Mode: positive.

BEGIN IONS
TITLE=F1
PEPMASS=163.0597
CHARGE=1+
119.0821 2
121.1137 3
130.9945 9
133.0509 100 C5H9O4+ (loss of CH2O)
134.0324 10
135.0531 14
145.1360 4
149.1022 10
END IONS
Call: Ion formula probably C6H11O5+. This scan alone may not settle the call. Confidence 0.73. Observed at 10.7 min.

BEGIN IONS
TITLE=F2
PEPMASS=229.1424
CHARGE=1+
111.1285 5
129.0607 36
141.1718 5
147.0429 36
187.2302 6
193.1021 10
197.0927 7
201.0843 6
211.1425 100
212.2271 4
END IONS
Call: Ion formula probably C12H21O4+. This scan alone may not settle the call. Much of the strong signal is not assigned to this ion. Observed at 10.7 min.

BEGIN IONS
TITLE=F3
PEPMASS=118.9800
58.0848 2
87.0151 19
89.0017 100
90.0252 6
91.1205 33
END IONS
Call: Reads as inorganic or metal-containing ion. This scan alone may not settle the call. Confidence 0.78. Observed at 10.6 min.

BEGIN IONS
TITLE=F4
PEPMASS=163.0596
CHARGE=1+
107.1328 6
121.1395 3
131.0125 8
133.0131 100 C4H5O5+ (loss of C2H6)
134.0323 8
135.0512 12
145.0578 3
149.0677 10
END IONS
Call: Ion formula probably C6H11O5+. This scan alone may not settle the call. Confidence 0.71. Observed at 10.7 min.

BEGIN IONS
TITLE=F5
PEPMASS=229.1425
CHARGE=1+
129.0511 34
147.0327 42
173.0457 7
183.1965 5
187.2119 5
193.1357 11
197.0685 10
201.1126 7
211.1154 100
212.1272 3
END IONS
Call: Ion formula probably C12H21O4+. This scan alone may not settle the call. Much of the strong signal is not assigned to this ion. Observed at 10.7 min.

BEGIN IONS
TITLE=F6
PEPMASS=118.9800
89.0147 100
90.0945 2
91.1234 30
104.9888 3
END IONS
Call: Reads as inorganic or metal-containing ion. This scan alone may not settle the call. Confidence 0.78. Observed at 10.8 min.

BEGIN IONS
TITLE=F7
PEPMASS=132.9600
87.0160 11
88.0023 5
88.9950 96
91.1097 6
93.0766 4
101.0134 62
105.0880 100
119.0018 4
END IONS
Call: Reads as inorganic or metal-containing ion. This scan alone may not settle the call. Confidence 0.78. Observed at 10.8 min.

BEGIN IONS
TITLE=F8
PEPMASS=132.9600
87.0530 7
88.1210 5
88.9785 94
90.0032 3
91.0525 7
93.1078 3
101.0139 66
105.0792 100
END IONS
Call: Reads as inorganic or metal-containing ion. This scan alone may not settle the call. Confidence 0.78. Observed at 10.6 min.

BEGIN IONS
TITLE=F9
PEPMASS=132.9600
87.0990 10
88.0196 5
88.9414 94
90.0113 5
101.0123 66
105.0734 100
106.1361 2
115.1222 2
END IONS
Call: Reads as inorganic or metal-containing ion. This scan alone may not settle the call. Confidence 0.78. Observed at 10.7 min.

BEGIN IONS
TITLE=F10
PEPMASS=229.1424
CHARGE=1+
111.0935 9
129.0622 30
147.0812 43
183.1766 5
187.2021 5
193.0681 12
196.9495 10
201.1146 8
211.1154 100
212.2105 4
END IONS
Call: Ion formula probably C12H21O4+. This scan alone may not settle the call. Much of the strong signal is not assigned to this ion. Observed at 10.7 min.

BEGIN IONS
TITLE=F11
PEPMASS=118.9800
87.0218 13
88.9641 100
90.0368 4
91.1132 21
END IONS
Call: Reads as inorganic or metal-containing ion. This scan alone may not settle the call. Confidence 0.78. Observed at 10.7 min.

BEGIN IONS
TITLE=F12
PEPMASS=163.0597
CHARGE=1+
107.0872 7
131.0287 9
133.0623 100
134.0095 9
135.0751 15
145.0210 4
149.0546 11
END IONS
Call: Ion formula probably C6H11O5+. This scan alone may not settle the call. Much of the strong signal is not assigned to this ion. Observed at 10.7 min.

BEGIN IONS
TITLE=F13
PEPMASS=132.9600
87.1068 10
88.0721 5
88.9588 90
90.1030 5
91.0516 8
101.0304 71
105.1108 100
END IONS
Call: Reads as inorganic or metal-containing ion. This scan alone may not settle the call. Confidence 0.78. Observed at 10.7 min.

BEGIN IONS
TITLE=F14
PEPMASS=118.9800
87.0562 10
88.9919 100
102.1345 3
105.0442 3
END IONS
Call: Reads as inorganic or metal-containing ion. This scan alone may not settle the call. Confidence 0.78. Observed at 10.7 min.

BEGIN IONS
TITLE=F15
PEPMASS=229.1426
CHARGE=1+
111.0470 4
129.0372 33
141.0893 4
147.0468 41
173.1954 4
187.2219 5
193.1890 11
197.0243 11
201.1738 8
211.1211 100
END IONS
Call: Ion formula probably C12H21O4+. This scan alone may not settle the call. Much of the strong signal is not assigned to this ion. Observed at 10.7 min.

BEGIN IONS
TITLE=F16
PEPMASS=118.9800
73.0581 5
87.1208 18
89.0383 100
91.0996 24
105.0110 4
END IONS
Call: Reads as inorganic or metal-containing ion. This scan alone may not settle the call. Confidence 0.78. Observed at 10.7 min.

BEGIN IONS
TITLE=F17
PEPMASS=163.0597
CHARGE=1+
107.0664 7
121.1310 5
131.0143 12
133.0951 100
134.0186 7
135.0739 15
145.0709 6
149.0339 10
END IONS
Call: Ion formula probably C6H11O5+. This scan alone may not settle the call. Much of the strong signal is not assigned to this ion. Observed at 10.6 min.

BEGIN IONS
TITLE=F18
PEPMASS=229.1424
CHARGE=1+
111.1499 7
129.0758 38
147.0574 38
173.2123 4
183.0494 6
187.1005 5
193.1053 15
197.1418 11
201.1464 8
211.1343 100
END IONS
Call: Ion formula probably C12H21O4+. This scan alone may not settle the call. Much of the strong signal is not assigned to this ion. Observed at 10.8 min.

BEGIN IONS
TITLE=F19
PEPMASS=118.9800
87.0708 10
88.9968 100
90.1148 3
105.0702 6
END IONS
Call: Reads as inorganic or metal-containing ion. This scan alone may not settle the call. Confidence 0.78. Observed at 10.7 min.

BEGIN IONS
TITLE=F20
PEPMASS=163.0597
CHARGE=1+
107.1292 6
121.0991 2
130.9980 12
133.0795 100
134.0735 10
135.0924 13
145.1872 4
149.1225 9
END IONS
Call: Ion formula probably C6H11O5+. This scan alone may not settle the call. Much of the strong signal is not assigned to this ion. Observed at 10.7 min.

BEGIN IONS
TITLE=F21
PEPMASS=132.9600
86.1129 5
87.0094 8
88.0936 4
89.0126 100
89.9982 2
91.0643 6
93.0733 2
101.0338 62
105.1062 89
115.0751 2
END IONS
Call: Reads as inorganic or metal-containing ion. This scan alone may not settle the call. Confidence 0.78. Observed at 10.7 min.

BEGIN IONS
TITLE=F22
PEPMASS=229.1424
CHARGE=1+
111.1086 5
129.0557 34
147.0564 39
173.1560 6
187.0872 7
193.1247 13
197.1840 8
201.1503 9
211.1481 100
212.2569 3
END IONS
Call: The ion is C12H21O4+. This scan alone may not settle the call. Much of the strong signal is not assigned to this ion. Observed at 10.7 min.

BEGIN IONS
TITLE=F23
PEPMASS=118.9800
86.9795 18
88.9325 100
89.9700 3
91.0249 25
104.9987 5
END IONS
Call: Reads as inorganic or metal-containing ion. This scan alone may not settle the call. Confidence 0.78. Observed at 10.7 min.

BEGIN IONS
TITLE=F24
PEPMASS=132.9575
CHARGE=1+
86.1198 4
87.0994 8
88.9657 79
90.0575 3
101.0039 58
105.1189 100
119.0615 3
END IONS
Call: Reads as inorganic or metal-containing ion. This scan alone may not settle the call. Confidence 0.63. Observed at 10.8 min.

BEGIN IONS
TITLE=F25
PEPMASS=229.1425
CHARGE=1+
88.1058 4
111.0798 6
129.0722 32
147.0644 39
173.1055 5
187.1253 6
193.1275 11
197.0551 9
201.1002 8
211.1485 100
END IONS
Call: The ion is C12H21O4+. This scan alone may not settle the call. Much of the strong signal is not assigned to this ion. Observed at 10.7 min.

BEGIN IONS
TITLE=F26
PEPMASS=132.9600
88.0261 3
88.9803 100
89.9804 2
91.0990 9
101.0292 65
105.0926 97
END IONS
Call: Reads as inorganic or metal-containing ion. This scan alone may not settle the call. Confidence 0.78. Observed at 10.7 min.

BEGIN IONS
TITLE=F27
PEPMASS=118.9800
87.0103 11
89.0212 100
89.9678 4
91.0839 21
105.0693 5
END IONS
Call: Reads as inorganic or metal-containing ion. This scan alone may not settle the call. Confidence 0.78. Observed at 10.7 min.

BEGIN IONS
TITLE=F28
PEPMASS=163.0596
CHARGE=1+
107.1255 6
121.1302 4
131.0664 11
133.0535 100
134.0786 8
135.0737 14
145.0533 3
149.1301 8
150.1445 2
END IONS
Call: Ion formula probably C6H11O5+. This scan alone may not settle the call. Much of the strong signal is not assigned to this ion. Observed at 10.8 min.

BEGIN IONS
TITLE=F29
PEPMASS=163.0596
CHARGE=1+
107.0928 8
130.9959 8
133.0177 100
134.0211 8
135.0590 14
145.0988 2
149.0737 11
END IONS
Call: Ion formula probably C6H11O5+. This scan alone may not settle the call. Much of the strong signal is not assigned to this ion. Observed at 10.7 min.

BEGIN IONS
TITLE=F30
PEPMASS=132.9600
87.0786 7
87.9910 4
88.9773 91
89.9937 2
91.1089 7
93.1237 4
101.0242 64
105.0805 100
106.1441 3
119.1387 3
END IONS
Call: Reads as inorganic or metal-containing ion. This scan alone may not settle the call. Confidence 0.78. Observed at 10.7 min.

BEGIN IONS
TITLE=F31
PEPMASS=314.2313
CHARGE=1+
135.1492 11
153.0999 20
171.1458 3
255.1979 100 C15H27O3+ (loss of C2H5NO)
END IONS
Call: Ion formula probably C17H32NO4+. This scan alone may not settle the call. Confidence 0.62. Observed at 10.7 min.

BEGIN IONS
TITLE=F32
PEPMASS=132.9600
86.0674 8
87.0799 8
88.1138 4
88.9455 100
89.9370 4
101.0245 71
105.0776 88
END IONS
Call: Reads as inorganic or metal-containing ion. This scan alone may not settle the call. Confidence 0.78. Observed at 10.7 min.

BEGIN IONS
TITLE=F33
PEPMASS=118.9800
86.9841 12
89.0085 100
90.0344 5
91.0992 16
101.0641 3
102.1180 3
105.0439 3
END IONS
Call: Reads as inorganic or metal-containing ion. This scan alone may not settle the call. Confidence 0.78. Observed at 10.8 min.

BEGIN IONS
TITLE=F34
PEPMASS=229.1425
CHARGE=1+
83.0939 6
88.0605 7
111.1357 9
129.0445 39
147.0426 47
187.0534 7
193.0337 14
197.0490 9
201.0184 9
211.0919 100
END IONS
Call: Ion formula probably C12H21O4+. This scan alone may not settle the call. Much of the strong signal is not assigned to this ion. Observed at 10.6 min.

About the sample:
Organism or sample type: Homo sapiens
Instrument: LTQ Orbitrap Velos (Thermo Scientific)
Preparation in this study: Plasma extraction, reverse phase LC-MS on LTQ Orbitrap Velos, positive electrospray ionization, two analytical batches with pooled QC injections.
Run details: material: maternal plasma
Data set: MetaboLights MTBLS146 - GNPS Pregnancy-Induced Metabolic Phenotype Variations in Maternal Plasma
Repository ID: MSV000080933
